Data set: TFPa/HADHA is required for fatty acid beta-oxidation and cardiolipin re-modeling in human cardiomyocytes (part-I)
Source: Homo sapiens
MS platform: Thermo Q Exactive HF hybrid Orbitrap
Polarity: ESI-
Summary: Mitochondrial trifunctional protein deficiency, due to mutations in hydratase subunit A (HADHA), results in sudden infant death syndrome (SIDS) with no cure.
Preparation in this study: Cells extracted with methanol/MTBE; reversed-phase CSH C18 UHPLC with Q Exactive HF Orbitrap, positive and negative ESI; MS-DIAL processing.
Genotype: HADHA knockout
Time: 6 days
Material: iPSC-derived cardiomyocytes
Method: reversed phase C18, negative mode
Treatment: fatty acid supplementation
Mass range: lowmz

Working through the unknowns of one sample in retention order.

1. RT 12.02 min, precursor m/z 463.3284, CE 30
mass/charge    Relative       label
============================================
403.3072       100.0          C22H43O6- loss of C2H4O2
403.2528       12.9
356.9673       9.4
331.2669       15.6
234.8339       9.6
125.1294       8.3
105.1406       8.2
89.0571        9.4
82.0747        8.6
Annotation: The ion is C24H47O8-. A better scan would help confirm this.
Ranked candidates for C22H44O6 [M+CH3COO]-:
  18% 2-hexadecoxy-6-(hydroxymethyl)oxane-3,4,5-triol, CCCCCCCCCCCCCCCCOC1OC(CO)C(O)C(O)C1O
  82% something else

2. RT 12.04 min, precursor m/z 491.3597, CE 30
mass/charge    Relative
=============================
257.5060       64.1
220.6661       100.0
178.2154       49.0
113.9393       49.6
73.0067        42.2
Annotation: Tentative composition C26H51O8-. A better scan would help confirm this. Much of the strong signal is not assigned to this ion.

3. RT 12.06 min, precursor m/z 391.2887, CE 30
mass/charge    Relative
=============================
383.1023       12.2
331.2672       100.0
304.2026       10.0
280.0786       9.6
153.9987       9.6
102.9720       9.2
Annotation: Neutral losses: C2H4O2 to 331.2672. Formula candidates: C21H43O4S- (39% of fragment height).

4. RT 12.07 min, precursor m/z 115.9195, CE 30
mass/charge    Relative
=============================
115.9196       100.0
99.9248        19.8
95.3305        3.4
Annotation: Likely inorganic or metal-containing ion. A better scan would help confirm this.

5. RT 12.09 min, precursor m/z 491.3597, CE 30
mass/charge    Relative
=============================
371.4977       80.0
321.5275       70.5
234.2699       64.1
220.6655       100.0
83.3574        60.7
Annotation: Tentative composition C26H51O8-. A better scan would help confirm this. Much of the strong signal is not assigned to this ion.

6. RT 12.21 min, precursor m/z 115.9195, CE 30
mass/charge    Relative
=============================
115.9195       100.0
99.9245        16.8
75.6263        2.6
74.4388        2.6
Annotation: Likely inorganic or metal-containing ion. A better scan would help confirm this.

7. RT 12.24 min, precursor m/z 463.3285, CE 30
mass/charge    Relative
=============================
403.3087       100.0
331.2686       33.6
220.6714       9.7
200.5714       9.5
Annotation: The ion is C24H47O8-. A better scan would help confirm this.

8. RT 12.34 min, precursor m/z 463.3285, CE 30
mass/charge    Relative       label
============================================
432.4421       9.6
403.3069       100.0          C22H43O6- loss of C2H4O2
218.6997       22.9
186.3897       11.9
125.2165       8.2
113.0597       10.9
75.3007        9.3
Annotation: Tentative composition C24H47O8-.
